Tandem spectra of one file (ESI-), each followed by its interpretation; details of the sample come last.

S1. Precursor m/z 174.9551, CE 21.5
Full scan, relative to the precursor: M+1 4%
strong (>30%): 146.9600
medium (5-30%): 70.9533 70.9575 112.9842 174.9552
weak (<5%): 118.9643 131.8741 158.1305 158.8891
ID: Likely inorganic or metal-containing ion. A better scan would help confirm this. Eluted at 26.2 min.

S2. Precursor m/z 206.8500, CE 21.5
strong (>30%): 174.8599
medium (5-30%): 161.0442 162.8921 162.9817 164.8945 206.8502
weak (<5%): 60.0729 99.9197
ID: Likely inorganic or metal-containing ion. The spectrum may be mixed. Eluted at 26.2 min.

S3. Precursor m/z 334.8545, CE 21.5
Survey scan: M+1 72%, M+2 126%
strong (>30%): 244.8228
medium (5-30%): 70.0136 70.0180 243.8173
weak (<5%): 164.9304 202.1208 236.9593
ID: Likely inorganic or metal-containing ion. A better scan would help confirm this. Eluted at 26.2 min.

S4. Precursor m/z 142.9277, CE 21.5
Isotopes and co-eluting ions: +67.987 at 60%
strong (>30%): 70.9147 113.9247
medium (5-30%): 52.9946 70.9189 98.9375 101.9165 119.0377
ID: Likely inorganic or metal-containing ion. A better scan would help confirm this. Eluted at 26.2 min.

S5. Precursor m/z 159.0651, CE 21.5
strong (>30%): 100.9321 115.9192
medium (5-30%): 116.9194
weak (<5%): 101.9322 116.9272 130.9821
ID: Likely inorganic or metal-containing ion. The spectrum may be mixed. Eluted at 26.2 min.

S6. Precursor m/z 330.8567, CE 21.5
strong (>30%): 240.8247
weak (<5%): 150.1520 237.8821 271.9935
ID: Likely inorganic or metal-containing ion. Eluted at 26.2 min.

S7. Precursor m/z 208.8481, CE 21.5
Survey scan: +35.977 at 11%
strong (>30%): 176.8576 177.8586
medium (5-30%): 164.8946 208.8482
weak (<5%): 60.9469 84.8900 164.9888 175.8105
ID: Likely inorganic or metal-containing ion. Eluted at 26.3 min.

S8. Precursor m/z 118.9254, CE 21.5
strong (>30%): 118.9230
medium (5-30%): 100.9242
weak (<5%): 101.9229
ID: Likely inorganic or metal-containing ion. A better scan would help confirm this. The spectrum may be mixed. Eluted at 26.3 min.

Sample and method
Sample origin: Solanum lycopersicum
MS platform: Thermo Q Exactive Plus Orbitrap
Run details: treatment: control (no waterlogging); material: roots; method: C30 reversed phase, negative mode; extract: isopropanol/chloroform/methanol lipid extraction; strain: Moneymaker; chromatography: Reversed phase; Thermo Accucore C30 (150 x 2.1mm,2.6um)
Dataset: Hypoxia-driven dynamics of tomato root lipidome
